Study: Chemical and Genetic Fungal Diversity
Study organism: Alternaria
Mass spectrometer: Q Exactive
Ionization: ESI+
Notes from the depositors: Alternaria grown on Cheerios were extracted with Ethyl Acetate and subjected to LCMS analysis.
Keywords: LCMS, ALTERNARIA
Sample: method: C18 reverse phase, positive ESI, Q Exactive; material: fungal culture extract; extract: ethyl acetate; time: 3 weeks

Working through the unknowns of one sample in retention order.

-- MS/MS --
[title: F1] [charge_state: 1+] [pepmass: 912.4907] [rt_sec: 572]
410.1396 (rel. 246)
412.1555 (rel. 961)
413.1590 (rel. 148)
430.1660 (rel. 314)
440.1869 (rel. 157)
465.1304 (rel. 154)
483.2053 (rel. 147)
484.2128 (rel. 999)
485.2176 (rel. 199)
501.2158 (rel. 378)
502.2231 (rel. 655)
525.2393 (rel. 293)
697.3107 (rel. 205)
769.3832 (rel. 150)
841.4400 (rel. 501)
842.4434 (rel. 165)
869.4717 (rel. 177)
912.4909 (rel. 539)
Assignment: No confident formula. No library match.

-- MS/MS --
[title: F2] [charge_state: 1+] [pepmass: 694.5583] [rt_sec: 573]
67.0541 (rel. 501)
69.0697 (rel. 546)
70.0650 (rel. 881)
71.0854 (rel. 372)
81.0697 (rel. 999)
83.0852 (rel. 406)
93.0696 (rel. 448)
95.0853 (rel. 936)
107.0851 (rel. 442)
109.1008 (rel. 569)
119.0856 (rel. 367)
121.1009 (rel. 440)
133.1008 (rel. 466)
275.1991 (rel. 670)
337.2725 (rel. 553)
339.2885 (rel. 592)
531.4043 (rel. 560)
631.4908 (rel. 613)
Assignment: Best ion formula, uncertain: C41H76NO7+.
Peak assignments: 631.4908 = C39H67O6+ (C2H9NO lost) | 339.2885 = C21H39O3+ | 337.2725 = C21H37O3+ | 275.1991 = C18H27O2+ | 133.1008 = C10H13+ | 121.1009 = C9H13+ | 119.0856 = C9H11+ | 109.1008 = C8H13+ | 107.0851 = C8H11+ | 95.0853 = C7H11+ | 93.0696 = C7H9+ | 83.0852 = C6H11+ | 81.0697 = C6H9+ | 71.0854 = C5H11+ | 69.0697 = C5H9+ | 67.0541 = C5H7+

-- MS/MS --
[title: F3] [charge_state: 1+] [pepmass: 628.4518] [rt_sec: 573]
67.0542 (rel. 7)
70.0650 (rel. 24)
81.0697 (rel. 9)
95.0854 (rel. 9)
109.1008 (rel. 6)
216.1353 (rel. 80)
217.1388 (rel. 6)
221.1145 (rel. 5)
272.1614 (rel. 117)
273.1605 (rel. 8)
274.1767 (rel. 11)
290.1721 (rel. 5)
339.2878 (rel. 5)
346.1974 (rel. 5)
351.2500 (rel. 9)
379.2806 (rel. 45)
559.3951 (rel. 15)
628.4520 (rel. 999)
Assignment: Small ions: 95.0854 C7H11+, 81.0697 C6H9+, 70.0650 C4H8N+, 67.0542 C5H7+. Commonly read as 70.0650 (proline immonium), though other structures fit. No confident formula. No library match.

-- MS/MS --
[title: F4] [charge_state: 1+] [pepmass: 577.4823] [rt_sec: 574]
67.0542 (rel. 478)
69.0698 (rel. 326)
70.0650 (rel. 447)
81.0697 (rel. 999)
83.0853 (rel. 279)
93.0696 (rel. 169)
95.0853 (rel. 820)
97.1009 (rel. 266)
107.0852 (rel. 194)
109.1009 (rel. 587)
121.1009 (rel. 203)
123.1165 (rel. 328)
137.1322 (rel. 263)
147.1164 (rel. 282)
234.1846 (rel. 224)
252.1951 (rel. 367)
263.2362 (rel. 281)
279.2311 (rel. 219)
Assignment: Small ions: 147.1164 C11H15+, 137.1322 C10H17+, 123.1165 C9H15+, 121.1009 C9H13+, 109.1009 C8H13+, 107.0852 C8H11+, 97.1009 C7H13+, 95.0853 C7H11+, 93.0696 C7H9+, 83.0853 C6H11+, 81.0697 C6H9+, 70.0650 C4H8N+, 69.0698 C5H9+, 67.0542 C5H7+. Commonly read as 70.0650 (proline immonium), though other structures fit. No confident formula. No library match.

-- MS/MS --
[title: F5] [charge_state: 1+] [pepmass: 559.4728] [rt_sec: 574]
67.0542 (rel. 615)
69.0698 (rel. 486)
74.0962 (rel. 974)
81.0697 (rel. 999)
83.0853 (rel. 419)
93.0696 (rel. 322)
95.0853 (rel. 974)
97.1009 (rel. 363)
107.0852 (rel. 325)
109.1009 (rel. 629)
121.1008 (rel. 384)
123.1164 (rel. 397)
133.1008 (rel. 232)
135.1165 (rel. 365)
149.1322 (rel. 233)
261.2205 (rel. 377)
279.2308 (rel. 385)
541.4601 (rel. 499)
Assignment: Best ion formula, uncertain: C36H63O4+.
Peak assignments: 541.4601 = C36H61O3+ (H2O lost) | 279.2308 = C18H31O2+ | 261.2205 = C18H29O+ | 149.1322 = C11H17+ | 135.1165 = C10H15+ | 133.1008 = C10H13+ | 123.1164 = C9H15+ | 121.1008 = C9H13+ | 109.1009 = C8H13+ | 107.0852 = C8H11+ | 97.1009 = C7H13+ | 95.0853 = C7H11+ | 93.0696 = C7H9+ | 83.0853 = C6H11+ | 81.0697 = C6H9+ | 69.0698 = C5H9+ | 67.0542 = C5H7+

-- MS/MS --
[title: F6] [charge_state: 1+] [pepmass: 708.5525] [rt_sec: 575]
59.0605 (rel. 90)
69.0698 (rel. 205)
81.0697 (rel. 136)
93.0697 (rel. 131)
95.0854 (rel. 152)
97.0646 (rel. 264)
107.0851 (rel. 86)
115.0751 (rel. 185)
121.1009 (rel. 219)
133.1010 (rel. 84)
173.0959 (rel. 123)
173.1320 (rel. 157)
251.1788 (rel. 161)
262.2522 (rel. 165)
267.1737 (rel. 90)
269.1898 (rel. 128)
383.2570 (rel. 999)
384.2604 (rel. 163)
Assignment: Small ions: 173.1320 C13H17+, 133.1010 C10H13+, 121.1009 C9H13+, 115.0751 C6H11O2+, 107.0851 C8H11+, 97.0646 C6H9O+, 95.0854 C7H11+, 93.0697 C7H9+, 81.0697 C6H9+, 69.0698 C5H9+, 59.0605 C2H7N2+. Ranked ion formulas (unconfirmed): C45H74NO5+, score 0.16. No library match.

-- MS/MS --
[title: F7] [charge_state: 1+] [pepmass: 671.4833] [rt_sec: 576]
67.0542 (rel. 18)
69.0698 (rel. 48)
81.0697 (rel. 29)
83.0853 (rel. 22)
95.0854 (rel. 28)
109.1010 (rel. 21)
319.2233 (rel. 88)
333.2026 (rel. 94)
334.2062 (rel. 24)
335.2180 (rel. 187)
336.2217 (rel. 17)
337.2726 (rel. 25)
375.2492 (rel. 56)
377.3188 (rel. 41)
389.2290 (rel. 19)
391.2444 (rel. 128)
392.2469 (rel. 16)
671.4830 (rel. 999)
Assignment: Best ion formula, uncertain: C39H68NaO7+.
Peak assignments: 671.4830 = C39H68NaO7+ (precursor) | 391.2444 = C21H36NaO5+ | 389.2290 = C21H34NaO5+ | 375.2492 = C21H36NaO4+ | 337.2726 = C21H37O3+ | 335.2180 = C18H32NaO4+ | 333.2026 = C18H30NaO4+ | 319.2233 = C18H32NaO3+ | 109.1010 = C8H13+ | 95.0854 = C7H11+ | 83.0853 = C6H11+ | 81.0697 = C6H9+ | 69.0698 = C5H9+ | 67.0542 = C5H7+

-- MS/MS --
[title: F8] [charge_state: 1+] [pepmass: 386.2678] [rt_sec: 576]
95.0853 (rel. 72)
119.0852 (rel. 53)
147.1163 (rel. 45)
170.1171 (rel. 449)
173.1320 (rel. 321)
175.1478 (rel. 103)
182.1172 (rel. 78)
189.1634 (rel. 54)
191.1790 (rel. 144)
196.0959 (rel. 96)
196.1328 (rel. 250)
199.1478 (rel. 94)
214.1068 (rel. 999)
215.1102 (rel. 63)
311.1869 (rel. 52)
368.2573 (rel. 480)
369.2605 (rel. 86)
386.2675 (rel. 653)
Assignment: Ion C24H36NO3+, likely [M+H]+ of C24H35NO3; structure open.
Peak assignments: 386.2675 = C24H36NO3+ (precursor) | 368.2573 = C24H34NO2+ (H2O lost) | 199.1478 = C15H19+ | 196.1328 = C11H18NO2+ | 196.0959 = C10H14NO3+ | 191.1790 = C14H23+ | 189.1634 = C14H21+ | 182.1172 = C10H16NO2+ | 175.1478 = C13H19+ | 173.1320 = C13H17+ | 170.1171 = C9H16NO2+ | 147.1163 = C11H15+ | 119.0852 = C9H11+ | 95.0853 = C7H11+

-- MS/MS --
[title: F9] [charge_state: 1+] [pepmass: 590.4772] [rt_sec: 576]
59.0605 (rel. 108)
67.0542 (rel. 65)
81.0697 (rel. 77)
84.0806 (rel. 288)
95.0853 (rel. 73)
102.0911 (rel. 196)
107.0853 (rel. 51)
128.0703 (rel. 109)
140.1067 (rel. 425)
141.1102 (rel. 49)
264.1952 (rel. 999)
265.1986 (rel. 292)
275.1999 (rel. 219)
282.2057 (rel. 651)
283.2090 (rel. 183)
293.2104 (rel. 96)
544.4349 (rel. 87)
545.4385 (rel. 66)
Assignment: Best ion formula, uncertain: C36H64NO5+. This scan alone may not settle the call.
Peak assignments: 544.4349 = C34H58NO4+ (C2H6O lost) | 293.2104 = C18H29O3+ | 282.2057 = C16H28NO3+ | 275.1999 = C18H27O2+ | 264.1952 = C16H26NO2+ | 107.0853 = C8H11+ | 95.0853 = C7H11+ | 81.0697 = C6H9+ | 67.0542 = C5H7+

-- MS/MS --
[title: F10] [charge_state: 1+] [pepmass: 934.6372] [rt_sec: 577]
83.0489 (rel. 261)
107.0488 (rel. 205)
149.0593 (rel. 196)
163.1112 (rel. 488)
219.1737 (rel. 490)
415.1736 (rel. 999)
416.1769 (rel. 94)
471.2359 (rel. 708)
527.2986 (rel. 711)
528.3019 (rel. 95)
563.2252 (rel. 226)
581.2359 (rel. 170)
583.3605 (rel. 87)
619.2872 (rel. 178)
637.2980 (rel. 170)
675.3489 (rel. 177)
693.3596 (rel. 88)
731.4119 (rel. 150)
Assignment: Likely CC(C)(C)c1cc(CCC(=O)OCC(CO)(COC(=O)CCc2cc(C(C)(C)C)c(O)c(C(C)(C)C)c2)COC(=O)CCc2cc(C(C)(C)C)c(O)c(C(C)(C)C)c2)cc(C(C)(C)C)c1O (C56H84O10, [M+NH4]+).
Structure candidates for C56H84O10 [M+NH4]+, most likely first: CC(C)(C)c1cc(CCC(=O)OCC(CO)(COC(=O)CCc2cc(C(C)(C)C)c(O)c(C(C)(C)C)c2)COC(=O)CCc2cc(C(C)(C)C)c(O)c(C(C)(C)C)c2)cc(C(C)(C)C)c1O (0.75) | other (0.25)
Peak assignments: 693.3596 = C40H53O10+ | 637.2980 = C36H45O10+ | 583.3605 = C35H51O7+ | 581.2359 = C32H37O10+ | 527.2986 = C31H43O7+ | 471.2359 = C27H35O7+ | 415.1736 = C23H27O7+ | 219.1737 = C15H23O+ (*Cc1cc(C(C)(C)C)c(O)c(C(C)(C)C)c1) | 163.1112 = C11H15O+ | 149.0593 = C9H9O2+ | 107.0488 = C7H7O+ hydroxybenzyl | 83.0489 = C5H7O+

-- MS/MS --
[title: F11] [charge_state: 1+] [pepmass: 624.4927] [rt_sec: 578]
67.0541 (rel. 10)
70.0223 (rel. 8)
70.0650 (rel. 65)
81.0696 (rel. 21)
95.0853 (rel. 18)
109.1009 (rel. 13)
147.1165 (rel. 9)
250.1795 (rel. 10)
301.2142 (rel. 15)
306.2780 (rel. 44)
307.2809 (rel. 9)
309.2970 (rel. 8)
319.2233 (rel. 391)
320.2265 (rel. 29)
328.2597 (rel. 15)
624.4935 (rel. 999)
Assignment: Best ion formula, uncertain: C38H67NNaO4+. This ion alone may not settle the call.
Peak assignments: 624.4935 = C38H67NNaO4+ (precursor) | 319.2233 = C18H32NaO3+ | 306.2780 = C20H36NO+ | 95.0853 = C7H11+ | 81.0696 = C6H9+ | 70.0650 = C4H8N+

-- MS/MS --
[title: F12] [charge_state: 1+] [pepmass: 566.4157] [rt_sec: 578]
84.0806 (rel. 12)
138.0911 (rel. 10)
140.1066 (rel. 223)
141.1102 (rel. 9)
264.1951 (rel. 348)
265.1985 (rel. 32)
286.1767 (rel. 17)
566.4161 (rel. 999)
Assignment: Small ions: 140.1066 C8H14NO+. Ranked ion formulas (unconfirmed): C31H56N3O6+, score 0.37. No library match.

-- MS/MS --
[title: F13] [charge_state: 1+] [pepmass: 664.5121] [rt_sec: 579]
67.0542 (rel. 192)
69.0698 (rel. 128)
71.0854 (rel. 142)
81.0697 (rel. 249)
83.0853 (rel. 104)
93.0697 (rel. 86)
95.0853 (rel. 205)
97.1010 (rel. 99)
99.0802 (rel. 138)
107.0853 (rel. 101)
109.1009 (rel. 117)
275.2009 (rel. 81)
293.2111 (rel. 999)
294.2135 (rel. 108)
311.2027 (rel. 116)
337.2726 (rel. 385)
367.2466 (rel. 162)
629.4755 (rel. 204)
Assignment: Ion C39H70NO7+, likely [M+NH4]+ of C39H66O7; structure open. This scan alone may not settle the call.
Peak assignments: 629.4755 = C39H65O6+ (H2O + NH3 lost) | 367.2466 = C21H35O5+ | 337.2726 = C21H37O3+ | 293.2111 = C18H29O3+ | 109.1009 = C8H13+ | 107.0853 = C8H11+ | 99.0802 = C6H11O+ | 97.1010 = C7H13+ | 95.0853 = C7H11+ | 93.0697 = C7H9+ | 83.0853 = C6H11+ | 81.0697 = C6H9+ | 71.0854 = C5H11+ | 69.0698 = C5H9+ | 67.0542 = C5H7+

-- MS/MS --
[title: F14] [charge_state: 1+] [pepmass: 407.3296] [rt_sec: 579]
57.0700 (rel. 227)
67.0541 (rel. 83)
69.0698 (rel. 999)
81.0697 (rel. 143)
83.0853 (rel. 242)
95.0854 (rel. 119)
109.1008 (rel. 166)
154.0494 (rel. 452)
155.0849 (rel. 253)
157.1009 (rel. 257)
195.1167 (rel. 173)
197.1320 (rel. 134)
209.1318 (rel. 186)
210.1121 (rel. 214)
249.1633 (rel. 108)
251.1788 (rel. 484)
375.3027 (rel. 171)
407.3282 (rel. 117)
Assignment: Best ion formula, uncertain: C29H43O+.
Structure candidates for C29H46O3 [M+H-2H2O]+, most likely first: COC1C=C2C(=CCC3(C)C2CCC3C(C)C=CC(C)C(C)C)C2(C)CCC(O)CC12O (0.17) | other (0.83)
Peak assignments: 407.3282 = C29H43O+ (precursor) | 375.3027 = C28H39+ (CH4O lost) | 251.1788 = C19H23+ | 249.1633 = C19H21+ | 209.1318 = C16H17+ | 197.1320 = C15H17+ | 195.1167 = C15H15+ | 157.1009 = C12H13+ | 155.0849 = C12H11+ | 109.1008 = C8H13+ | 95.0854 = C7H11+ | 83.0853 = C6H11+ | 81.0697 = C6H9+ | 69.0698 = C5H9+ | 67.0541 = C5H7+ | 57.0700 = C4H9+

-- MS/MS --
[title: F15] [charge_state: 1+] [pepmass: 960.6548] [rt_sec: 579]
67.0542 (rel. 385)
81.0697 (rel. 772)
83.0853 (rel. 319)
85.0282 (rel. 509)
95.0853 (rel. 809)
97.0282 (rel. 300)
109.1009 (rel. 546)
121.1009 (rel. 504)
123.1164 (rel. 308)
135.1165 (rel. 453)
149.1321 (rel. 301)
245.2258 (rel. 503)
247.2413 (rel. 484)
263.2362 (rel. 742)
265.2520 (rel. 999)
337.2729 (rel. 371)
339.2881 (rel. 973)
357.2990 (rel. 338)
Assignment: Best ion formula, uncertain: C51H94NO15+.
Peak assignments: 357.2990 = C21H41O4+ | 339.2881 = C21H39O3+ | 337.2729 = C21H37O3+ | 265.2520 = C18H33O+ | 263.2362 = C18H31O+ | 247.2413 = C18H31+ | 245.2258 = C18H29+ | 149.1321 = C11H17+ | 135.1165 = C10H15+ | 123.1164 = C9H15+ | 121.1009 = C9H13+ | 109.1009 = C8H13+ | 97.0282 = C5H5O2+ | 95.0853 = C7H11+ | 85.0282 = C4H5O2+ | 83.0853 = C6H11+ | 81.0697 = C6H9+ | 67.0542 = C5H7+

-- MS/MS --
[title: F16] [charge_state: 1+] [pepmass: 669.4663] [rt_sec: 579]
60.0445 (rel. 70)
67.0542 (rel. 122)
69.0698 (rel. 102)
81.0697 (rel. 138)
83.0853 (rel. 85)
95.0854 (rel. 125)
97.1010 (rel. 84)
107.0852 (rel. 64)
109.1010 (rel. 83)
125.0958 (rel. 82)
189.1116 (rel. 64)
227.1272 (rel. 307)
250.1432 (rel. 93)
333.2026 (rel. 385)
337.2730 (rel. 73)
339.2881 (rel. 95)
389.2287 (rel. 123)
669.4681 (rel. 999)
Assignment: Best ion formula, uncertain: C39H66NaO7+. This ion alone may not settle the call.
Peak assignments: 669.4681 = C39H66NaO7+ (precursor) | 389.2287 = C21H34NaO5+ | 339.2881 = C21H39O3+ | 337.2730 = C21H37O3+ | 333.2026 = C18H30NaO4+ | 227.1272 = C12H19O4+ | 189.1116 = C9H17O4+ | 125.0958 = C8H13O+ | 109.1010 = C8H13+ | 107.0852 = C8H11+ | 97.1010 = C7H13+ | 95.0854 = C7H11+ | 83.0853 = C6H11+ | 81.0697 = C6H9+ | 69.0698 = C5H9+ | 67.0542 = C5H7+

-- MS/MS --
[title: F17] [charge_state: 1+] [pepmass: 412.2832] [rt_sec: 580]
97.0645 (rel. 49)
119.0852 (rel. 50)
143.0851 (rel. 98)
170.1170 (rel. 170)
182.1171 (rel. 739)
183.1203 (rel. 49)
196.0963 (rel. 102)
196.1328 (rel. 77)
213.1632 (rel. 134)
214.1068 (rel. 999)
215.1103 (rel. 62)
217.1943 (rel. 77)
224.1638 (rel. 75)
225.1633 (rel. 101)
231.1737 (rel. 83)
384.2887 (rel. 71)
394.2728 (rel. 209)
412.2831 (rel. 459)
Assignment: Composition C26H38NO3+; not identified further. Likely class: Prenol lipids.
Peak assignments: 412.2831 = C26H38NO3+ (precursor) | 394.2728 = C26H36NO2+ (H2O lost) | 384.2887 = C25H38NO2+ (CO lost) | 231.1737 = C16H23O+ | 225.1633 = C17H21+ | 224.1638 = C13H22NO2+ | 217.1943 = C16H25+ | 213.1632 = C16H21+ | 196.1328 = C11H18NO2+ | 196.0963 = C10H14NO3+ | 182.1171 = C10H16NO2+ | 170.1170 = C9H16NO2+ | 143.0851 = C11H11+ | 119.0852 = C9H11+ | 97.0645 = C6H9O+

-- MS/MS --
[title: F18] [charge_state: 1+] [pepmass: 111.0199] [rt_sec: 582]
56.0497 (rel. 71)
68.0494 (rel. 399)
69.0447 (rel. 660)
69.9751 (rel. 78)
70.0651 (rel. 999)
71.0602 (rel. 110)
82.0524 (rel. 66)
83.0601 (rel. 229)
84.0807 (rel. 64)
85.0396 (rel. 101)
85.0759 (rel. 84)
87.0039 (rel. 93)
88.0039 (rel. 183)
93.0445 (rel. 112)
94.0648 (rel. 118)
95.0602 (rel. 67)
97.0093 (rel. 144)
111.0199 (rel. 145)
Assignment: No confident formula. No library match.

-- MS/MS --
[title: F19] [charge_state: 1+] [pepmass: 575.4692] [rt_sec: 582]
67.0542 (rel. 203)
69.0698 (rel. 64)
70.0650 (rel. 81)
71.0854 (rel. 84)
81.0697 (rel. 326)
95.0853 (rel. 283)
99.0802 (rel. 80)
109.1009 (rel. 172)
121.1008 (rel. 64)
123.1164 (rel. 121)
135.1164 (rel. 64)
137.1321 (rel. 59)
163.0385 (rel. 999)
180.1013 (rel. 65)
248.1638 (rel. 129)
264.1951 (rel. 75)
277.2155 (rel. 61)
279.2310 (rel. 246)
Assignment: Small ions: 137.1321 C10H17+, 135.1164 C10H15+, 123.1164 C9H15+, 121.1008 C9H13+, 109.1009 C8H13+, 99.0802 C6H11O+, 95.0853 C7H11+, 81.0697 C6H9+, 71.0854 C5H11+, 70.0650 C4H8N+, 69.0698 C5H9+, 67.0542 C5H7+. Ranked ion formulas (unconfirmed): C33H67O5S+, score 0.11. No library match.

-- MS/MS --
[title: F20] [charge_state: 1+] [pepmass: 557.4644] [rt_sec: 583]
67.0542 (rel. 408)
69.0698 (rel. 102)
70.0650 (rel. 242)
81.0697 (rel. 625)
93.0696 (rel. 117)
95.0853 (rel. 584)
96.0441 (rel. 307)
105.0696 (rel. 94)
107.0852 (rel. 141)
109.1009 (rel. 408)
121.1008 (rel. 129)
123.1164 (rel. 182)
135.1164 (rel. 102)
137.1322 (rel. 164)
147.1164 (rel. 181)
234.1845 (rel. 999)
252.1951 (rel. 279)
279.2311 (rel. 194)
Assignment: Small ions: 147.1164 C11H15+, 137.1322 C10H17+, 135.1164 C10H15+, 123.1164 C9H15+, 121.1008 C9H13+, 109.1009 C8H13+, 107.0852 C8H11+, 105.0696 C8H9+, 96.0441 C5H6NO+, 95.0853 C7H11+, 93.0696 C7H9+, 81.0697 C6H9+, 70.0650 C4H8N+, 69.0698 C5H9+, 67.0542 C5H7+. Commonly read as 70.0650 (proline immonium), though other structures fit. Ranked ion formulas (unconfirmed): C35H61N2O3+, score 0.17. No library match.

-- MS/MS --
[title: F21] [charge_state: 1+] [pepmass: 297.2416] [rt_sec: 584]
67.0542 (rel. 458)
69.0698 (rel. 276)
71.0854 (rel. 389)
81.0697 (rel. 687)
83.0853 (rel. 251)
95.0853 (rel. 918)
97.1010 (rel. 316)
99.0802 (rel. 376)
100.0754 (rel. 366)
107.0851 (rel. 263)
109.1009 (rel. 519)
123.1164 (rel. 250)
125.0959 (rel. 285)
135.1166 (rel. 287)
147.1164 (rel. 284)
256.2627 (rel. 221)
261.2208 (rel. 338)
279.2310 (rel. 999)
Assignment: Precursor loses H2O to 279.2310, 2 H2O to 261.2208. Small ions: 135.1166 C10H15+, 125.0959 C8H13O+, 123.1164 C9H15+, 109.1009 C8H13+, 107.0851 C8H11+, 99.0802 C6H11O+, 97.1010 C7H13+, 95.0853 C7H11+, 83.0853 C6H11+, 81.0697 C6H9+, 71.0854 C5H11+, 69.0698 C5H9+, 67.0542 C5H7+. No confident formula. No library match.

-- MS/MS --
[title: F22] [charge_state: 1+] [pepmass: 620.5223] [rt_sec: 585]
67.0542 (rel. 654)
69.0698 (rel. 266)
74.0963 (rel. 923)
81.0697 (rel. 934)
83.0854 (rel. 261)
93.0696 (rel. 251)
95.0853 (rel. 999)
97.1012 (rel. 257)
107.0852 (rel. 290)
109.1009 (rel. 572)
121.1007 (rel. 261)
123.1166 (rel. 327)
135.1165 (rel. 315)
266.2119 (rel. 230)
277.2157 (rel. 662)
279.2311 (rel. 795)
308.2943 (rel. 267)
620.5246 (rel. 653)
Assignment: Best ion formula, uncertain: C38H70NO5+.
Peak assignments: 620.5246 = C38H70NO5+ (precursor) | 308.2943 = C20H38NO+ | 279.2311 = C18H31O2+ | 277.2157 = C18H29O2+ | 135.1165 = C10H15+ | 123.1166 = C9H15+ | 121.1007 = C9H13+ | 109.1009 = C8H13+ | 107.0852 = C8H11+ | 97.1012 = C7H13+ | 95.0853 = C7H11+ | 93.0696 = C7H9+ | 83.0854 = C6H11+ | 81.0697 = C6H9+ | 69.0698 = C5H9+ | 67.0542 = C5H7+

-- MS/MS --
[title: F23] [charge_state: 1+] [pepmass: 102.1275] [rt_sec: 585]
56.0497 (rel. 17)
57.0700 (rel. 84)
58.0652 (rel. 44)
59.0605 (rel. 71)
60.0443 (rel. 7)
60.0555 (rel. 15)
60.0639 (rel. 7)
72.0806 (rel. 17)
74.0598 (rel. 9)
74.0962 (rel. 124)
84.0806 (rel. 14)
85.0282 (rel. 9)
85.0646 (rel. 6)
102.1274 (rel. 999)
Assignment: Tentatively Triethylamine, CCN(CC)CC (C6H15N, [M+H]+). Likely class: Organonitrogen compounds.
Structure candidates for C6H15N [M+H]+, most likely first: Triethylamine, CCN(CC)CC (0.61) | N,N-dimethylbutylamine, CCCCN(C)C (0.04) | hexylamine, CCCCCCN (0.03) | other (0.32)
Peak assignments: 102.1274 = C6H16N+ (precursor) | 74.0962 = C4H12N+ (C2H4 lost) | 72.0806 = C4H10N+ (C2H6 lost) | 58.0652 = C3H8N+ (C3H8 lost) | 57.0700 = C4H9+ (C2H7N lost)

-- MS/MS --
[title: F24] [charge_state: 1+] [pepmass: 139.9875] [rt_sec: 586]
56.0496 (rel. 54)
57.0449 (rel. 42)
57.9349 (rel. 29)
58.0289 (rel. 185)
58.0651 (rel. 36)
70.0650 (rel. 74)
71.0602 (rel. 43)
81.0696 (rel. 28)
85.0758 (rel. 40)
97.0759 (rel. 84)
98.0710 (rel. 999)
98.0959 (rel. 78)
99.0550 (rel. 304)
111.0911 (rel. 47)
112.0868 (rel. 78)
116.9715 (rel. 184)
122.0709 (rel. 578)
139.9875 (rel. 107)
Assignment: No confident formula. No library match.

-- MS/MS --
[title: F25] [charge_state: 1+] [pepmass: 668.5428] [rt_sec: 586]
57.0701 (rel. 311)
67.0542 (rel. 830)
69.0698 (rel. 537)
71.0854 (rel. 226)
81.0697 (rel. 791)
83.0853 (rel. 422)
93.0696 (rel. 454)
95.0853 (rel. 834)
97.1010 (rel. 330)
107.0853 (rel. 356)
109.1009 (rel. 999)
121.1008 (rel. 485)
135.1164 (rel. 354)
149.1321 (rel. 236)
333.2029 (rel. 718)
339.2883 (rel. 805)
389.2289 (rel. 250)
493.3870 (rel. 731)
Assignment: Best ion formula, uncertain: C39H74NO7+.
Peak assignments: 493.3870 = C30H53O5+ | 339.2883 = C21H39O3+ | 149.1321 = C11H17+ | 135.1164 = C10H15+ | 121.1008 = C9H13+ | 109.1009 = C8H13+ | 107.0853 = C8H11+ | 97.1010 = C7H13+ | 95.0853 = C7H11+ | 93.0696 = C7H9+ | 83.0853 = C6H11+ | 81.0697 = C6H9+ | 71.0854 = C5H11+ | 69.0698 = C5H9+ | 67.0542 = C5H7+ | 57.0701 = C4H9+
